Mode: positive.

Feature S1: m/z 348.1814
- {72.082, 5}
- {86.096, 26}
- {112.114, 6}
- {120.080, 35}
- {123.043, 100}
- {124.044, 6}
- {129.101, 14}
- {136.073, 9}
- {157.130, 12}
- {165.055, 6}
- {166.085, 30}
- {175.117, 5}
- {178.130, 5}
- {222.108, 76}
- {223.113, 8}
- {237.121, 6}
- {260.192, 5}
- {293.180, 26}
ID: Fragments with one fitting formula: 86.096 C5H12N+. No confident formula. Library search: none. tR 3.3 min.

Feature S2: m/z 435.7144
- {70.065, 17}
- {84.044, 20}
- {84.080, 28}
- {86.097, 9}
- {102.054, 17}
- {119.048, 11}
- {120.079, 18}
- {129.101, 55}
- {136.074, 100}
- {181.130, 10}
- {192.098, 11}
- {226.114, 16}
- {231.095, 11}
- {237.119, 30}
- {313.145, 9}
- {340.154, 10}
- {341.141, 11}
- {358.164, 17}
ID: Fragments with one fitting formula: 86.097 C5H12N+, 84.080 C5H10N+, 84.044 C4H6NO+, 70.065 C4H8N+. No confident formula. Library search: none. tR 3.3 min.

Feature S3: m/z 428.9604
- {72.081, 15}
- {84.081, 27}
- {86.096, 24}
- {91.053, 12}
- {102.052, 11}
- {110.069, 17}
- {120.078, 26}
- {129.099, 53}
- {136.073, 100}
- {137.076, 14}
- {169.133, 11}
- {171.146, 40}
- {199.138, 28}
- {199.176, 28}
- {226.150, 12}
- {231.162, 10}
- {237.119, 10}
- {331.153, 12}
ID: Fragments with one fitting formula: 86.096 C5H12N+, 84.081 C5H10N+, 72.081 C4H10N+. No confident formula. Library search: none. tR 3.3 min.

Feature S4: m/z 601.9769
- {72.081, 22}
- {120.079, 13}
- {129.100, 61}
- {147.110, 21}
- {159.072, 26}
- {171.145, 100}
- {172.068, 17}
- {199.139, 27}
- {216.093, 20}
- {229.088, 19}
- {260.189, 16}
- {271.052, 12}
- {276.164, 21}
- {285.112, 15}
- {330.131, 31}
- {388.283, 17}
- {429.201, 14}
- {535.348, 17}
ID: Fragments with one fitting formula: 72.081 C4H10N+. No confident formula. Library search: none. tR 3.3 min.

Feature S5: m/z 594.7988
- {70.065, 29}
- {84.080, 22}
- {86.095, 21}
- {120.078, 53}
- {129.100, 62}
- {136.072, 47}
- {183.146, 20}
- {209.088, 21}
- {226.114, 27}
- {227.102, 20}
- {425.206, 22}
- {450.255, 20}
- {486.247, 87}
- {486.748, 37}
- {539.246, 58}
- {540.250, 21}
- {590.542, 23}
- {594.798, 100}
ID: Fragments with one fitting formula: 84.080 C5H10N+, 70.065 C4H8N+. No confident formula. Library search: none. tR 3.4 min.

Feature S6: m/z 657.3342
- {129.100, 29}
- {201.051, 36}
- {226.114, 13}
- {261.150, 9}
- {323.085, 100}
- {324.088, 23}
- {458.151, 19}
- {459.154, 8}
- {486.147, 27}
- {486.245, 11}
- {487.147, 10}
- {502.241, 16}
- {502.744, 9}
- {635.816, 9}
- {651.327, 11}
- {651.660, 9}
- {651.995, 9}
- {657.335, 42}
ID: No confident formula. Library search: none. tR 3.4 min.

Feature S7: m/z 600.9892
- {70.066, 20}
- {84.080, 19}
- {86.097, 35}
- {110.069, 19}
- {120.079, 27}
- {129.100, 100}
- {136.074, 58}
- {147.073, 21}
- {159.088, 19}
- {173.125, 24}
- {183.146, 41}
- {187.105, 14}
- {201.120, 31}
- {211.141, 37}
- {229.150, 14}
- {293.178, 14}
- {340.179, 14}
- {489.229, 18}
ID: Fragments with one fitting formula: 86.097 C5H12N+, 84.080 C5H10N+, 70.066 C4H8N+. No confident formula. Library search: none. tR 3.5 min.

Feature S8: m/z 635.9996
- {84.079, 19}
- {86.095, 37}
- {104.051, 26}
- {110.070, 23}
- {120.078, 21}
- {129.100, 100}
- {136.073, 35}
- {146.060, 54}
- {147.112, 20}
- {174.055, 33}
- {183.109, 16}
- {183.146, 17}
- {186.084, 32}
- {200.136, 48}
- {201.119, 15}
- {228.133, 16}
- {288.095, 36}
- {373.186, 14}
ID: No confident formula. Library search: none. tR 3.5 min.

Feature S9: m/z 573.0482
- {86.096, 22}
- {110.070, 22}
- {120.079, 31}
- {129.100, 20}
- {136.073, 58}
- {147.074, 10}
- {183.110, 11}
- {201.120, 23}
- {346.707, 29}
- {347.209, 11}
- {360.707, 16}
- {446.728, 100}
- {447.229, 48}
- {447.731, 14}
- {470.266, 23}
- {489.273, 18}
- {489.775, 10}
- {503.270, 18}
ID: Fragments with one fitting formula: 86.096 C5H12N+. No confident formula. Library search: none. tR 3.6 min.

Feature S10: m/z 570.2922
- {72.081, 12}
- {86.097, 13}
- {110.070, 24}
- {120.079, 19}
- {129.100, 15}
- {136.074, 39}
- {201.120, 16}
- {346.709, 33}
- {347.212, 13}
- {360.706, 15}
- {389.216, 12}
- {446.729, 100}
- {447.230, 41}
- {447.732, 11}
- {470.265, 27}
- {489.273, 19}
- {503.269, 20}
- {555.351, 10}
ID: Fragments with one fitting formula: 86.097 C5H12N+, 72.081 C4H10N+. No confident formula. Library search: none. tR 3.6 min.

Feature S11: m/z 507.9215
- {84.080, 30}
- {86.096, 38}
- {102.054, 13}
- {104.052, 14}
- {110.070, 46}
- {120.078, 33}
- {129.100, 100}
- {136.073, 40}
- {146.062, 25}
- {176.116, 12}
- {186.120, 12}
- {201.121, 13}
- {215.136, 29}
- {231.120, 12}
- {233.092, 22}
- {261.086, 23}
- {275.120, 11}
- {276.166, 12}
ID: Fragments with one fitting formula: 102.054 C4H8NO2+, 86.096 C5H12N+, 84.080 C5H10N+. No confident formula. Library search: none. tR 3.6 min.

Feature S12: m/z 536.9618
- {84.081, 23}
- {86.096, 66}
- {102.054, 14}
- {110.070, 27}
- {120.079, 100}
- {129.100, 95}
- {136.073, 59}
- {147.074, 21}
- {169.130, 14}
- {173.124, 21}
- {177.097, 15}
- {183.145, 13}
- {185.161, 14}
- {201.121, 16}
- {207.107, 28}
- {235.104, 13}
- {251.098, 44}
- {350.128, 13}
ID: Fragments with one fitting formula: 102.054 C4H8NO2+, 86.096 C5H12N+, 84.081 C5H10N+. No confident formula. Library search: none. tR 3.7 min.

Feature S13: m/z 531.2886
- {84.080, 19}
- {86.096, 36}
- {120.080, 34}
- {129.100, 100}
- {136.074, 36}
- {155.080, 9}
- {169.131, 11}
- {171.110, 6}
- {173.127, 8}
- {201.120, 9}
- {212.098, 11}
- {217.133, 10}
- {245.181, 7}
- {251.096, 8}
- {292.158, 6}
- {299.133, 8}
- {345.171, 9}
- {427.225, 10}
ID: Fragments with one fitting formula: 86.096 C5H12N+, 84.080 C5H10N+. No confident formula. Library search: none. tR 3.7 min.

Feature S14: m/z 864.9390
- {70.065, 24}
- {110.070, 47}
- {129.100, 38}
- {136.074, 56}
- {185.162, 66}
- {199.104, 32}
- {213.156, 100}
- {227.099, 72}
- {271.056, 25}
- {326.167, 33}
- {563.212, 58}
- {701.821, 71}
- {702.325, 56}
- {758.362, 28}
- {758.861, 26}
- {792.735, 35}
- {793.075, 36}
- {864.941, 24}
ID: Fragments with one fitting formula: 70.065 C4H8N+. No confident formula. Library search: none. tR 3.7 min.

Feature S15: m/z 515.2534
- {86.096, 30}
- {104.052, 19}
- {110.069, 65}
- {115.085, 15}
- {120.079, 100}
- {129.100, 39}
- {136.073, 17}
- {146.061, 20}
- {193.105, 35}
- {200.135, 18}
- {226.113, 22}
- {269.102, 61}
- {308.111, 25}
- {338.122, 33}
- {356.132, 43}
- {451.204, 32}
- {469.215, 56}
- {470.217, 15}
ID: Fragments with one fitting formula: 86.096 C5H12N+. No confident formula. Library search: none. tR 3.8 min.

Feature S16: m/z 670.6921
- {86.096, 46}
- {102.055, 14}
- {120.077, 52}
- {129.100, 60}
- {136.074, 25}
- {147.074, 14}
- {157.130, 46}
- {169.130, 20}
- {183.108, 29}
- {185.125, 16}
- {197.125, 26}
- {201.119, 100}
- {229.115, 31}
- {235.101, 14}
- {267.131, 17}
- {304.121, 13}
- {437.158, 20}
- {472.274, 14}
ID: Fragments with one fitting formula: 102.055 C4H8NO2+, 86.096 C5H12N+. No confident formula. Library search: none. tR 3.8 min.

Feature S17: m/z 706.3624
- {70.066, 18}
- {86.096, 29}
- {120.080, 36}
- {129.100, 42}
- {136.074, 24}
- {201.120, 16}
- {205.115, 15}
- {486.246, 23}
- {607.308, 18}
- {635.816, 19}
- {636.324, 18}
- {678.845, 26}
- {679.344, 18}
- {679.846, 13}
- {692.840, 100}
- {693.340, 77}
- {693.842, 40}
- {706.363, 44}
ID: Fragments with one fitting formula: 86.096 C5H12N+, 70.066 C4H8N+. No confident formula. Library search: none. tR 3.8 min.

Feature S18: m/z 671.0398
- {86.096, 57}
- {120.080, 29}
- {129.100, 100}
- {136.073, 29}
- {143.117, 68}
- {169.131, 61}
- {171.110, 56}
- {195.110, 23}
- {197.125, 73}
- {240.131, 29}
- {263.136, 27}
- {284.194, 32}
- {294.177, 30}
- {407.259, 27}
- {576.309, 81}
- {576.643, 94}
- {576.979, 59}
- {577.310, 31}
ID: Fragments with one fitting formula: 86.096 C5H12N+. No confident formula. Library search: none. tR 3.8 min.

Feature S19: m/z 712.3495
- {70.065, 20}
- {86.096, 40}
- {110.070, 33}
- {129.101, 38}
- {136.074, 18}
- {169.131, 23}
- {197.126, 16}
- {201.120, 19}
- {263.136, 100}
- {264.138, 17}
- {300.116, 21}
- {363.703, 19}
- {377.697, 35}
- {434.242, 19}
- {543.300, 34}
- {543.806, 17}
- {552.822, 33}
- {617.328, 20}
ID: Fragments with one fitting formula: 86.096 C5H12N+, 70.065 C4H8N+. No confident formula. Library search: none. tR 3.9 min.

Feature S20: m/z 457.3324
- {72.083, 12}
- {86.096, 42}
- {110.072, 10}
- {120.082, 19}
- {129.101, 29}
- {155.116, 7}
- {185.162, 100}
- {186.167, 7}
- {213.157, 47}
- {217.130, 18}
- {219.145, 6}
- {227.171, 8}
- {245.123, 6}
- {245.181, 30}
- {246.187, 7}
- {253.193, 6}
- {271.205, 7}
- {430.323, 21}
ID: Precursor loses HCN to 430.323. Fragments with one fitting formula: 86.096 C5H12N+. No confident formula. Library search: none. tR 3.9 min.

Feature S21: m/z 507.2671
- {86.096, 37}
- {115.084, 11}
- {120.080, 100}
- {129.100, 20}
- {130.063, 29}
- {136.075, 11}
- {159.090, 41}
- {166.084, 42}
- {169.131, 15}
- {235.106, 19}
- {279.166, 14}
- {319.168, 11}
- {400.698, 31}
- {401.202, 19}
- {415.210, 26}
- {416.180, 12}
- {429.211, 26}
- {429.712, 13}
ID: Fragments with one fitting formula: 86.096 C5H12N+. No confident formula. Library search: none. tR 3.9 min.

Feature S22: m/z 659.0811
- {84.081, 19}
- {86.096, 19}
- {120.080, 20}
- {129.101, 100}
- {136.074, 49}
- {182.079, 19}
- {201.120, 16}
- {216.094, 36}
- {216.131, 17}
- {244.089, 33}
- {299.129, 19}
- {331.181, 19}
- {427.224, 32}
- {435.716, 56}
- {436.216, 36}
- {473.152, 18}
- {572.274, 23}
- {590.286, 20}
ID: Fragments with one fitting formula: 86.096 C5H12N+, 84.081 C5H10N+. No confident formula. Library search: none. tR 3.9 min.

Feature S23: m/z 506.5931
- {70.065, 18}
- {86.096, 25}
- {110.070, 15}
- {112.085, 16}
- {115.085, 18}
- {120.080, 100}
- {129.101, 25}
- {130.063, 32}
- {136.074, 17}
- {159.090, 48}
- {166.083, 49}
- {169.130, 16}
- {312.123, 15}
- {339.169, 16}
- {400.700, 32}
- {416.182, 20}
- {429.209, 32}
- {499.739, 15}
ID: Fragments with one fitting formula: 86.096 C5H12N+, 70.065 C4H8N+. No confident formula. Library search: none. tR 4.0 min.

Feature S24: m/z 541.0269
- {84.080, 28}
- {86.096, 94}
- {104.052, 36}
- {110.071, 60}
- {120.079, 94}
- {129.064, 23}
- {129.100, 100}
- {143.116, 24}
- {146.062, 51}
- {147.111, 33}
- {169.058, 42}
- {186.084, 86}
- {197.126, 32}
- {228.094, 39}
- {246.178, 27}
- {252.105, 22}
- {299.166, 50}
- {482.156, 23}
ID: Fragments with one fitting formula: 110.071 C5H8N3+, 86.096 C5H12N+, 84.080 C5H10N+. No confident formula. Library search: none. tR 4.0 min.

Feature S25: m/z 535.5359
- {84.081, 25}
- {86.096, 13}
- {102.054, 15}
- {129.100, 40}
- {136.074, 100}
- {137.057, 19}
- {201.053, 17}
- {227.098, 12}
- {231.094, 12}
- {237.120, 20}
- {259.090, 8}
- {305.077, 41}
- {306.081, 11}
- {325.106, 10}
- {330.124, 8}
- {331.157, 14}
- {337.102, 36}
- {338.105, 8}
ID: Fragments with one fitting formula: 86.096 C5H12N+, 84.081 C5H10N+. No confident formula. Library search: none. tR 4.1 min.

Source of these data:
Sample origin: Solanum tuberosum
Mass spectrometer: maXis
Preparation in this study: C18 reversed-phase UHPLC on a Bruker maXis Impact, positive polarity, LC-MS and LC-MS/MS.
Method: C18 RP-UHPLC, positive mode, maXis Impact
Project: Food potato 2018
MassIVE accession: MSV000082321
